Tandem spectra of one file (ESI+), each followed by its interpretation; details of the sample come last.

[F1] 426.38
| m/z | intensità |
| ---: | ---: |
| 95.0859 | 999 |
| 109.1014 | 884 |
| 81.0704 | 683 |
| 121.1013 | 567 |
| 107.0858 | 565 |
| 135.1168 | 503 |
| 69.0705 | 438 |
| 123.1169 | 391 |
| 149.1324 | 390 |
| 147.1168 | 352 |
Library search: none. No confident formula. Low-mass fragments fit 149.1324 C11H17+, 147.1168 C11H15+, 135.1168 C10H15+, 123.1169 C9H15+, 109.1014 C8H13+, 107.0858 C8H11+, 95.0859 C7H11+, 81.0704 C6H9+, 69.0705 C5H9+. Observed at 451 s.

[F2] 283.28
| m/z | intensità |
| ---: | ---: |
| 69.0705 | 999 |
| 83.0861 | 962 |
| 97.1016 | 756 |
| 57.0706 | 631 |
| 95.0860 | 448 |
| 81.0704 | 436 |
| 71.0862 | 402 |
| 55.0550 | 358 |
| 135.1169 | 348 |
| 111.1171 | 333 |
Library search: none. No confident formula. Low-mass fragments fit 83.0861 C6H11+, 81.0704 C6H9+, 71.0862 C5H11+, 69.0705 C5H9+. Observed at 449 s.

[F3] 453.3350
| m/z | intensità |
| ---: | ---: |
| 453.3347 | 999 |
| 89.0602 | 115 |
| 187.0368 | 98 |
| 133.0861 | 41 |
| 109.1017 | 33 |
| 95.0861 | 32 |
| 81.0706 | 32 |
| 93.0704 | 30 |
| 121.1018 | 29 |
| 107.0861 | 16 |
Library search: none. No confident formula. Low-mass fragments fit 133.0861 C6H13O3+, 109.1017 C8H13+, 107.0861 C8H11+, 95.0861 C7H11+, 93.0704 C7H9+, 89.0602 C4H9O2+, 81.0706 C6H9+. Observed at 456 s.

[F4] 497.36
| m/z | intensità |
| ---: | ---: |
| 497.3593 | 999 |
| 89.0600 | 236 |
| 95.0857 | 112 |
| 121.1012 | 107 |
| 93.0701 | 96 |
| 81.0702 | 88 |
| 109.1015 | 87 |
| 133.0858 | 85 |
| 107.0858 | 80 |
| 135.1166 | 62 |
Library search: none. No confident formula. Low-mass fragments fit 135.1166 C10H15+, 133.0858 C6H13O3+, 109.1015 C8H13+, 107.0858 C8H11+, 95.0857 C7H11+, 93.0701 C7H9+, 89.0600 C4H9O2+, 81.0702 C6H9+. Observed at 450 s.

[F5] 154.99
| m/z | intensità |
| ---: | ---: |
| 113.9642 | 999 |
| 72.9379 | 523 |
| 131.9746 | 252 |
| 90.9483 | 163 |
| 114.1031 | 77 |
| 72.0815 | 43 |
Likely inorganic or metal-containing ion. Observed at 461 s.

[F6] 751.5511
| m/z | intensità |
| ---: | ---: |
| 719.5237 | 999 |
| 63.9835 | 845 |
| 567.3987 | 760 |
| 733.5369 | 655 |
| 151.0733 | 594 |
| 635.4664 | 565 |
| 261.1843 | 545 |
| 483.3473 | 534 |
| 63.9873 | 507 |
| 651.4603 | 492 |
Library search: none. No confident formula. Observed at 456 s.

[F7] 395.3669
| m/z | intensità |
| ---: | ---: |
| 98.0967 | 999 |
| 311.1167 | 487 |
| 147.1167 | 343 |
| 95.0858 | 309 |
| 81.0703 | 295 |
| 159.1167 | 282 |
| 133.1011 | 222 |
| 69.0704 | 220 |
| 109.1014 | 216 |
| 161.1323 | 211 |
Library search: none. No confident formula. Low-mass fragments fit 161.1323 C12H17+, 159.1167 C12H15+, 147.1167 C11H15+, 133.1011 C10H13+, 109.1014 C8H13+, 98.0967 C6H12N+, 95.0858 C7H11+, 81.0703 C6H9+, 69.0704 C5H9+. Observed at 451 s.

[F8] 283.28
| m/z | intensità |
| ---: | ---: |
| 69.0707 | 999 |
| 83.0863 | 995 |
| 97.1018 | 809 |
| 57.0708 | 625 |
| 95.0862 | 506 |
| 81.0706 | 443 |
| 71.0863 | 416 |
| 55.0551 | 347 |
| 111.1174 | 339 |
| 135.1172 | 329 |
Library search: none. No confident formula. Observed at 452 s.

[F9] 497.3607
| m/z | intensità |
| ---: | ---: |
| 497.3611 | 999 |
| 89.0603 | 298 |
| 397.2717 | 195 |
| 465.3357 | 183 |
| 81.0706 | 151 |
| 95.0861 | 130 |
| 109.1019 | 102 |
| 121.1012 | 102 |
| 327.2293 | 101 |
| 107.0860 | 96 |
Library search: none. No confident formula. Low-mass fragments fit 109.1019 C8H13+, 107.0860 C8H11+, 95.0861 C7H11+, 89.0603 C4H9O2+, 81.0706 C6H9+. Observed at 461 s.

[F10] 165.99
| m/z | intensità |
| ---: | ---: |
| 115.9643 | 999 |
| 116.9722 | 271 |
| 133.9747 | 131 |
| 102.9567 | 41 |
Likely inorganic or metal-containing ion. Observed at 460 s.

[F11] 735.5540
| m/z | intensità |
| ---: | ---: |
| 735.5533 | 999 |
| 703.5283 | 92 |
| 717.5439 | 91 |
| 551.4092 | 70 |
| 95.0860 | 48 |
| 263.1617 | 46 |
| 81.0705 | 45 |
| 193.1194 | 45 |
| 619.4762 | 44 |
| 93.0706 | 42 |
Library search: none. No confident formula. Low-mass fragments fit 95.0860 C7H11+, 93.0706 C7H9+, 81.0705 C6H9+. Observed at 454 s.

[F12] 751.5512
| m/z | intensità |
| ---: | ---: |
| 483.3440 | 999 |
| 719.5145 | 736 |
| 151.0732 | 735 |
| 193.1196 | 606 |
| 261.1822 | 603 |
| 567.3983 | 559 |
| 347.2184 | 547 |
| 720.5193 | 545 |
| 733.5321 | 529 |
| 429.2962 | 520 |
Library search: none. No confident formula. Observed at 460 s.

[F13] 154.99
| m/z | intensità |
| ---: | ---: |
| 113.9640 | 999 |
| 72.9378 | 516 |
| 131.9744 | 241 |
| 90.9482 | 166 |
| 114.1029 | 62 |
Likely inorganic or metal-containing ion. Observed at 454 s.

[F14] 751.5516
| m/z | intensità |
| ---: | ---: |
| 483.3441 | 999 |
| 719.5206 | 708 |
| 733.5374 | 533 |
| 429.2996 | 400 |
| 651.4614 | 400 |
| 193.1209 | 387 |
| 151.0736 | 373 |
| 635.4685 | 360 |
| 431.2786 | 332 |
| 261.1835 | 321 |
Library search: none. No confident formula. Observed at 460 s.

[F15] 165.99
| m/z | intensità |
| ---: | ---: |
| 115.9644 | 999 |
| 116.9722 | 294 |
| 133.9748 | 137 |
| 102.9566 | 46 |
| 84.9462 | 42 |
Likely inorganic or metal-containing ion. Observed at 449 s.

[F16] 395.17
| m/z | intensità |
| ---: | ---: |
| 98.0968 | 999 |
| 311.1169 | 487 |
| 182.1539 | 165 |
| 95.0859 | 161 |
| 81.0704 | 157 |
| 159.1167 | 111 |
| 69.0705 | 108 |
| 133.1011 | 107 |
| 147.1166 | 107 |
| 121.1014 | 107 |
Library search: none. No confident formula. Low-mass fragments fit 159.1167 C12H15+, 147.1166 C11H15+, 133.1011 C10H13+, 98.0968 C6H12N+, 95.0859 C7H11+, 81.0704 C6H9+, 69.0705 C5H9+. Observed at 454 s.

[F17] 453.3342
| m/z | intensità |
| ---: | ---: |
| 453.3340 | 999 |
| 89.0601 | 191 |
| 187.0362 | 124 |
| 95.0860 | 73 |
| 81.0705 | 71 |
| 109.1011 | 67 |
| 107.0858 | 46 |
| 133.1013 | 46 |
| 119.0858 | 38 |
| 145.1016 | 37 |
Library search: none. No confident formula. Low-mass fragments fit 145.1016 C11H13+, 133.1013 C10H13+, 119.0858 C9H11+, 109.1011 C8H13+, 107.0858 C8H11+, 95.0860 C7H11+, 89.0601 C4H9O2+, 81.0705 C6H9+. Observed at 451 s.

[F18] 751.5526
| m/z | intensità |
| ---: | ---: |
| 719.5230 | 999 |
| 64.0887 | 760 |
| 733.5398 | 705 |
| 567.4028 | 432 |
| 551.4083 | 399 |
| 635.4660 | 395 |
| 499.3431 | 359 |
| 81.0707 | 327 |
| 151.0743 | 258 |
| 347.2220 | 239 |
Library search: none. No confident formula. Observed at 453 s.

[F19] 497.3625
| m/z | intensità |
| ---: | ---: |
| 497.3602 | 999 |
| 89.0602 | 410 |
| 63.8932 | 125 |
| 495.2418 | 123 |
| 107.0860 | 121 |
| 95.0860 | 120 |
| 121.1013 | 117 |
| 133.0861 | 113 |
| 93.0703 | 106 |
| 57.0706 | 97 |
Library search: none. No confident formula. Low-mass fragments fit 133.0861 C6H13O3+, 107.0860 C8H11+, 95.0860 C7H11+, 93.0703 C7H9+, 89.0602 C4H9O2+. Observed at 454 s.

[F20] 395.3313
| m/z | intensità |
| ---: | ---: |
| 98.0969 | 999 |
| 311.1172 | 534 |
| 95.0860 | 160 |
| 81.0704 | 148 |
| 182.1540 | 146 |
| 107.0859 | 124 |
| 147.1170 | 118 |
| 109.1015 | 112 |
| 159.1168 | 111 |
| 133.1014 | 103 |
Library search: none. No confident formula. Low-mass fragments fit 159.1168 C12H15+, 147.1170 C11H15+, 133.1014 C10H13+, 109.1015 C8H13+, 107.0859 C8H11+, 98.0969 C6H12N+, 95.0860 C7H11+, 81.0704 C6H9+. Observed at 454 s.

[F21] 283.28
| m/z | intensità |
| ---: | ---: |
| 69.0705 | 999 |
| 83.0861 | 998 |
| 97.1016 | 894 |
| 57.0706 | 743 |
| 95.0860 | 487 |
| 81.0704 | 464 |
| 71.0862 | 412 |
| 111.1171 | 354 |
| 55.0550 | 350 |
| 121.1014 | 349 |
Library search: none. No confident formula. Low-mass fragments fit 83.0861 C6H11+, 81.0704 C6H9+, 71.0862 C5H11+, 69.0705 C5H9+. Observed at 459 s.

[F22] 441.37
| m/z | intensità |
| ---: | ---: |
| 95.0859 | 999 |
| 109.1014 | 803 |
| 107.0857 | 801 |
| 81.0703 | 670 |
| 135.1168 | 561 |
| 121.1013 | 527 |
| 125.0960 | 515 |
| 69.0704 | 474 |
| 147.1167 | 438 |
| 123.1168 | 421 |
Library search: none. No confident formula. Low-mass fragments fit 147.1167 C11H15+, 135.1168 C10H15+, 125.0960 C8H13O+, 123.1168 C9H15+, 109.1014 C8H13+, 107.0857 C8H11+, 95.0859 C7H11+, 81.0703 C6H9+, 69.0704 C5H9+. Observed at 455 s.

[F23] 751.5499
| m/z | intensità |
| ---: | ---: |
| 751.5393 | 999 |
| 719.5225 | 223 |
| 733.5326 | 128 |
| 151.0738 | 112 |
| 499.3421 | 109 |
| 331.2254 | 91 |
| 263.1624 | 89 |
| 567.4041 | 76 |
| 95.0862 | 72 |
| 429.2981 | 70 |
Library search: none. No confident formula. Low-mass fragments fit 95.0862 C7H11+. Observed at 449 s.

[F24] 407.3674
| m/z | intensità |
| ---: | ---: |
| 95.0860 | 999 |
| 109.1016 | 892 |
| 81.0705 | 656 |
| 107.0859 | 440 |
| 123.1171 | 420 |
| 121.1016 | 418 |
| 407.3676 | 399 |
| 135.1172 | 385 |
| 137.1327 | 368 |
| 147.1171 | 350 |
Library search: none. No confident formula. Low-mass fragments fit 147.1171 C11H15+, 137.1327 C10H17+, 135.1172 C10H15+, 123.1171 C9H15+, 109.1016 C8H13+, 107.0859 C8H11+, 95.0860 C7H11+, 81.0705 C6H9+. Observed at 452 s.

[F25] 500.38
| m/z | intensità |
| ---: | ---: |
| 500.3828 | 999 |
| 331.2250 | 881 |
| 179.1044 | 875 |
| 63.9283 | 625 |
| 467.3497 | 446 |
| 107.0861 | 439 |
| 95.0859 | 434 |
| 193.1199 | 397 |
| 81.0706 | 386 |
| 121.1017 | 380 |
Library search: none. No confident formula. Low-mass fragments fit 107.0861 C8H11+, 95.0859 C7H11+, 81.0706 C6H9+. Observed at 452 s.

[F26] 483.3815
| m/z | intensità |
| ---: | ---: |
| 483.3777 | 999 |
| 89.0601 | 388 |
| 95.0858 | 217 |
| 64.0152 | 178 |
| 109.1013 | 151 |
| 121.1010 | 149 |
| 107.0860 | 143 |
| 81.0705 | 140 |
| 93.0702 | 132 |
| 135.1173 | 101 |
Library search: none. No confident formula. Low-mass fragments fit 135.1173 C10H15+, 109.1013 C8H13+, 107.0860 C8H11+, 95.0858 C7H11+, 93.0702 C7H9+, 89.0601 C4H9O2+, 81.0705 C6H9+. Observed at 455 s.

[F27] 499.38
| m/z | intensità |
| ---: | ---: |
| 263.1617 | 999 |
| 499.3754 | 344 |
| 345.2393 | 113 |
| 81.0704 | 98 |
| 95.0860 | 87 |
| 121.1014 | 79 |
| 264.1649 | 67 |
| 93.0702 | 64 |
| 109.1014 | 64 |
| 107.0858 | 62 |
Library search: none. No confident formula. Low-mass fragments fit 109.1014 C8H13+, 107.0858 C8H11+, 95.0860 C7H11+, 93.0702 C7H9+, 81.0704 C6H9+. Observed at 456 s.

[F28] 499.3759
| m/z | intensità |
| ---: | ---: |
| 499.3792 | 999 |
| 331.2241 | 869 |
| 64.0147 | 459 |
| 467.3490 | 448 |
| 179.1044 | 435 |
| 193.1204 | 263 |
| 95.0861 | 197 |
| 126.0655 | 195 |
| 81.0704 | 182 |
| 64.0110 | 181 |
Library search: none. No confident formula. Low-mass fragments fit 95.0861 C7H11+, 81.0704 C6H9+. Observed at 451 s.

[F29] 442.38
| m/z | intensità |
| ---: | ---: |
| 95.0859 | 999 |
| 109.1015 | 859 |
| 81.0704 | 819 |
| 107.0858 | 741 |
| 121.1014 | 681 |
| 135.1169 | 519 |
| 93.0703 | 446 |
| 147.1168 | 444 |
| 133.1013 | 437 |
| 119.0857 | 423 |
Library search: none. No confident formula. Low-mass fragments fit 147.1168 C11H15+, 135.1169 C10H15+, 133.1013 C10H13+, 119.0857 C9H11+, 109.1015 C8H13+, 107.0858 C8H11+, 95.0859 C7H11+, 93.0703 C7H9+, 81.0704 C6H9+. Observed at 460 s.

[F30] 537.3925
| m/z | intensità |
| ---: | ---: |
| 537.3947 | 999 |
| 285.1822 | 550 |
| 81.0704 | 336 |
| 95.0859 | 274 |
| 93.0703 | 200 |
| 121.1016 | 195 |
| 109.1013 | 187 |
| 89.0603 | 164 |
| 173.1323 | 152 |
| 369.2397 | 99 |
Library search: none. No confident formula. Low-mass fragments fit 173.1323 C13H17+, 109.1013 C8H13+, 95.0859 C7H11+, 93.0703 C7H9+, 89.0603 C4H9O2+, 81.0704 C6H9+. Observed at 457 s.

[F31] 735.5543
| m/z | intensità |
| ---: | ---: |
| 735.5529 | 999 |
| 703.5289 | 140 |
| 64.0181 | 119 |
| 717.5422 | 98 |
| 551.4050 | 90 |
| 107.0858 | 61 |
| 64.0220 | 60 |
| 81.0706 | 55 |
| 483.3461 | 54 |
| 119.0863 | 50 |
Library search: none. No confident formula. Low-mass fragments fit 119.0863 C9H11+, 107.0858 C8H11+, 81.0706 C6H9+, 64.0181 C4H2N+. Observed at 458 s.

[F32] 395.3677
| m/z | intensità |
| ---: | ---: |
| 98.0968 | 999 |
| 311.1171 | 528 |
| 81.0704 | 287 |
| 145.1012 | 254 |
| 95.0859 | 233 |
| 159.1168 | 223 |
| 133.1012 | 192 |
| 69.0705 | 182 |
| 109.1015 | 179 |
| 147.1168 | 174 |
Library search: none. No confident formula. Low-mass fragments fit 159.1168 C12H15+, 147.1168 C11H15+, 145.1012 C11H13+, 133.1012 C10H13+, 109.1015 C8H13+, 98.0968 C6H12N+, 95.0859 C7H11+, 81.0704 C6H9+, 69.0705 C5H9+. Observed at 456 s.

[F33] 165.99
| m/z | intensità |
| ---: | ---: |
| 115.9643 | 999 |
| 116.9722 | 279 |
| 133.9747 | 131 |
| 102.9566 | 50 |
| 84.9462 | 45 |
Likely inorganic or metal-containing ion. Observed at 457 s.

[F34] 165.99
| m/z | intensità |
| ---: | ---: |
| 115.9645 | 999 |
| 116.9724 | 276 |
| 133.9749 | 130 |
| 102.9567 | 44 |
Likely inorganic or metal-containing ion. Observed at 453 s.

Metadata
Species: Euphorbiaceae
MS platform: Q-Exactive Plus
Preparation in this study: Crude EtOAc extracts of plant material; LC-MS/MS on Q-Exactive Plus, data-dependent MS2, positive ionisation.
Sample: material: plant crude extract; extract: ethyl acetate; setting: New Caledonia; method: Q-Exactive Plus, ddMS2, positive mode
Study: New Caledonian Euphorbiaceae part2
Repository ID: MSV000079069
